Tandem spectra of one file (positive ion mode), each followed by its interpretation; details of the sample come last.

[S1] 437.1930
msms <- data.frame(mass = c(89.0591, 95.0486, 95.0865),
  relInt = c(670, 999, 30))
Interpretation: Best ion formula, uncertain: C24H30NaO6+. A better scan would help confirm this. Elutes at 10.6 min.
Peak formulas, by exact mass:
- 95.0486 = C6H7O+

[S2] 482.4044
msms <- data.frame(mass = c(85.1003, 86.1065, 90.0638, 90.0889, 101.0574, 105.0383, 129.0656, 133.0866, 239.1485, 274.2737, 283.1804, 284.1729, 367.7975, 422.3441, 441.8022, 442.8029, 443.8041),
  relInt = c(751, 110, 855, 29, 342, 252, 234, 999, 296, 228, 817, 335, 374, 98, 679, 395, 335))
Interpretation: Best ion formula, uncertain: C25H56NO7+. A better scan would help confirm this. Much of the strong signal is not assigned to this ion. Elutes at 10.3 min.

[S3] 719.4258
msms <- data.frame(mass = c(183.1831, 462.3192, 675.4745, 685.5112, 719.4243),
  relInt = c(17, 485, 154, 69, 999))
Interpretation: Best ion formula, uncertain: C42H64KO7+. Another ion of the same compound would help confirm this. Elutes at 10.6 min.

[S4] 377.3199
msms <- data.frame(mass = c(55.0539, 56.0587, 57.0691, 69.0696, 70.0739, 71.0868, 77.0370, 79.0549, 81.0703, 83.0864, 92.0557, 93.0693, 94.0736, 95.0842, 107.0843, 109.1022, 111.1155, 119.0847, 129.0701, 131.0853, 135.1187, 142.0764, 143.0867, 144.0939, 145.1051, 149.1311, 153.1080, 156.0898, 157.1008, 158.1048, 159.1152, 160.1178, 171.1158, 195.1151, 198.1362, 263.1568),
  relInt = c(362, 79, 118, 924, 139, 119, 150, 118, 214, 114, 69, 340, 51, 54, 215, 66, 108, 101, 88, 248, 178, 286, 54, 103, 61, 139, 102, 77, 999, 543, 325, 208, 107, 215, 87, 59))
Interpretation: Best ion formula, uncertain: C28H41+. A better scan would help confirm this. Elutes at 10.2 min.
Peak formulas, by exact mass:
- 171.1158 = C13H15+
- 157.1008 = C12H13+
- 144.0939 = C11H12+•
- 131.0853 = C10H11+
- 129.0701 = C10H9+
- 119.0847 = C9H11+
- 93.0693 = C7H9+
- 83.0864 = C6H11+
- 81.0703 = C6H9+
- 79.0549 = C6H7+
- 69.0696 = C5H9+
- 57.0691 = C4H9+
- 55.0539 = C4H7+

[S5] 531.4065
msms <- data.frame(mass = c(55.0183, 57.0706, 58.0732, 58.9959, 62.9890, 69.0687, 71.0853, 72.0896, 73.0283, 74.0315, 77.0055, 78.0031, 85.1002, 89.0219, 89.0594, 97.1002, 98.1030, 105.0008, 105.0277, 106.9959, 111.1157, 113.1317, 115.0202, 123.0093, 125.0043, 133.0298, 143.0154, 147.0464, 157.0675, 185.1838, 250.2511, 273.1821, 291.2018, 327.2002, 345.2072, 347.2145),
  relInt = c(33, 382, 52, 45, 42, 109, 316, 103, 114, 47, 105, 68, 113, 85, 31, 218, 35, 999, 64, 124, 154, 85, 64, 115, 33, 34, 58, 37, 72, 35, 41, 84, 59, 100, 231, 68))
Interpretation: Likely CCCCCCCCCCCCOC(=O)CCSCCC(=O)OCCCCCCC(O)CCCCC or a close isomer (C30H58O5S, [M+H]+). Class: Carboxylic acids and derivatives. A better scan would help confirm this. Elutes at 10.2 min.
Peak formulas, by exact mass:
- 157.0675 = C8H13OS+
- 143.0154 = C6H7O2S+
- 115.0202 = C5H7OS+
- 113.1317 = C8H17+
- 105.0008 = C3H5O2S+
- 97.1002 = C7H13+
- 85.1002 = C6H13+
- 77.0055 = C2H5OS+
- 73.0283 = C3H5O2+
- 71.0853 = C5H11+
- 62.9890 = CH3OS+
- 58.9959 = C2H3S+
- 57.0706 = C4H9+
Chance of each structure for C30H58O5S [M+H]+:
- 0.18 CCCCCCCCCCCCOC(=O)CCSCCC(=O)OCCCCCCC(O)CCCCC
- 0.08 Didodecyl 3,3'-sulphinylbispropionate, CCCCCCCCCCCCOC(=O)CC[S+]([O-])CCC(=O)OCCCCCCCCCCCC
- 0.07 CCCCCCCCCCCCOC(=O)CCSCC(O)C(=O)OCCCCCCCCCCCC
- 0.03 CCCCCCCCCCCCOC(=O)CCSCCC(=O)OCCCCCCCCCCCCO (in silico)
- 0.64 other

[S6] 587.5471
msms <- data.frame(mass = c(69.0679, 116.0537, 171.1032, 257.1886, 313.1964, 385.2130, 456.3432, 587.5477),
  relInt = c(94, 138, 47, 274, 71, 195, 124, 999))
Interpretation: Best ion formula, uncertain: C36H72N2NaO2+. Another ion of the same compound would help confirm this. Elutes at 10.2 min.

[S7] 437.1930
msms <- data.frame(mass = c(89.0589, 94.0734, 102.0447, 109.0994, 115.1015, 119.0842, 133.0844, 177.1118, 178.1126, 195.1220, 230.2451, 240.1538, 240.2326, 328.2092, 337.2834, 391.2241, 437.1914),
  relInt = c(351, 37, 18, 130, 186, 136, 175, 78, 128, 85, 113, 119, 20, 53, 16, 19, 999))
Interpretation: Best ion formula, uncertain: C24H30NaO6+. A better scan would help confirm this. Elutes at 10.2 min.

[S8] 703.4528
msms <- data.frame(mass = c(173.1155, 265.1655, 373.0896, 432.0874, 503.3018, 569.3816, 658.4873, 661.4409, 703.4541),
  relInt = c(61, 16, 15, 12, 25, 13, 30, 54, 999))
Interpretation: Best ion formula, uncertain: C42H64NaO7+. A better scan would help confirm this. Elutes at 10.6 min.

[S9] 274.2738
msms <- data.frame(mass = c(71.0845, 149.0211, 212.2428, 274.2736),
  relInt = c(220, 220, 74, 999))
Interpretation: Best ion formula, uncertain: C16H36NO2+. Elutes at 10.6 min.

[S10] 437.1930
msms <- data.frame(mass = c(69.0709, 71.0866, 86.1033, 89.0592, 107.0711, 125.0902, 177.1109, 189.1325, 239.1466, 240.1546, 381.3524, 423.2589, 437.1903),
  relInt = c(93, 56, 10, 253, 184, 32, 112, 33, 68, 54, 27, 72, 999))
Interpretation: Best ion formula, uncertain: C24H30NaO6+. A better scan would help confirm this. Elutes at 11.0 min.

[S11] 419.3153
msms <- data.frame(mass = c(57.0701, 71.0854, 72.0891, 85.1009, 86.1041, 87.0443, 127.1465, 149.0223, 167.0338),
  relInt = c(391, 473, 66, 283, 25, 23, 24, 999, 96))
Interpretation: By mass alone: 85.1009 C6H13+, 71.0854 C5H11+, 57.0701 C4H9+. No confident formula. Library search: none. Elutes at 10.1 min.

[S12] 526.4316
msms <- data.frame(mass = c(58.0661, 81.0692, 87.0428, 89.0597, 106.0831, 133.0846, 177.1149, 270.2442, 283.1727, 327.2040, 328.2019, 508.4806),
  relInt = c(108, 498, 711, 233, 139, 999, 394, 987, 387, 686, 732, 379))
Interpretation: The ion is C27H60NO8+. A better scan would help confirm this. Elutes at 10.9 min.

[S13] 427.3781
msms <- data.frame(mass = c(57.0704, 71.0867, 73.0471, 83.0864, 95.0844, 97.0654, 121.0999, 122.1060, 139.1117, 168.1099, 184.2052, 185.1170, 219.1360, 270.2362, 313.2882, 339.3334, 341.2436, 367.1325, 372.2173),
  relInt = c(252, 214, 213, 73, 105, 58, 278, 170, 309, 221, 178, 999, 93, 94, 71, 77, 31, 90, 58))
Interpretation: Ion C26H51O4+, likely [M+H]+ of C26H50O4; structure open. Elutes at 10.2 min.
Peak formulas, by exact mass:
- 313.2882 = C23H37+
- 185.1170 = C10H17O3+
- 139.1117 = C9H15O+
- 97.0654 = C6H9O+
- 83.0864 = C6H11+
- 57.0704 = C4H9+
Chance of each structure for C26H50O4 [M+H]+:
- 0.29 Dioctyl sebacate, CCCCCCCCOC(=O)CCCCCCCCC(=O)OCCCCCCCC
- 0.17 bis (2ethylhexyl) sebacate, CCCCC(CC)COC(=O)CCCCCCCCC(=O)OCC(CC)CCCC
- 0.07 bis(2-ethylhexyl) 2-ethyloctanedioate, CCCCC(CC)COC(=O)CCCCCC(CC)C(=O)OCC(CC)CCCC
- 0.47 other

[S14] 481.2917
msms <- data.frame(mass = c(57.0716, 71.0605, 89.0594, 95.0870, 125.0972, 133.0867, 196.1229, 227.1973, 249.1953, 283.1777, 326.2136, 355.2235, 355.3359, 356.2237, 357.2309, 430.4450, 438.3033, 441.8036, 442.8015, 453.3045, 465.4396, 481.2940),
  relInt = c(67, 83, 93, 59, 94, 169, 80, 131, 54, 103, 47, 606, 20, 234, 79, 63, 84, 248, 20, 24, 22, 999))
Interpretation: The ion is C28H42NaO5+. A better scan would help confirm this. Elutes at 10.2 min.

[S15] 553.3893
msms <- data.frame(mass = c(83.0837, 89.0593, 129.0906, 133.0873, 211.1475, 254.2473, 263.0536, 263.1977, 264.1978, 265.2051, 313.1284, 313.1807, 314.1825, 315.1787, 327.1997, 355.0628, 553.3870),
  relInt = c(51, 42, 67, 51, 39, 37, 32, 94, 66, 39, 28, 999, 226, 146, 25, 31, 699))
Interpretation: Best ion formula, uncertain: C30H58NaO5S+. Elutes at 10.2 min.
Peak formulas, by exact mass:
- 553.3870 = precursor
- 313.1807 = C15H30NaO3S+
- 263.1977 = C15H28NaO2+
- 129.0906 = C7H13O2+
Chance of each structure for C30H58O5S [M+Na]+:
- 0.25 Didodecyl 3,3'-sulphinylbispropionate, CCCCCCCCCCCCOC(=O)CC[S+]([O-])CCC(=O)OCCCCCCCCCCCC
- 0.75 other

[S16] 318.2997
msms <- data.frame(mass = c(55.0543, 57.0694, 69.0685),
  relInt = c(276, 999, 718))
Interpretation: The ion is C18H40NO3+. Elutes at 11.0 min.
Peak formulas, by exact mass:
- 57.0694 = C4H9+
- 55.0543 = C4H7+
Chance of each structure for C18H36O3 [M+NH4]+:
- 0.25 2-hydroxyoctadecanoate, CCCCCCCCCCCCCCCCC(O)C(=O)O
- 0.04 1-hydroxyhexadecan-2-yl acetate, CCCCCCCCCCCCCCC(CO)OC(C)=O
- 0.04 1-[(2R,5R)-5-(hydroxymethyl)oxolan-2-yl]tridecan-1-ol, CCCCCCCCCCCCC(O)C1CCC(CO)O1
- 0.67 other

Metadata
Sample origin: Tunicata
Mass spectrometer: 6545 Q-TOF LC/MS
Preparation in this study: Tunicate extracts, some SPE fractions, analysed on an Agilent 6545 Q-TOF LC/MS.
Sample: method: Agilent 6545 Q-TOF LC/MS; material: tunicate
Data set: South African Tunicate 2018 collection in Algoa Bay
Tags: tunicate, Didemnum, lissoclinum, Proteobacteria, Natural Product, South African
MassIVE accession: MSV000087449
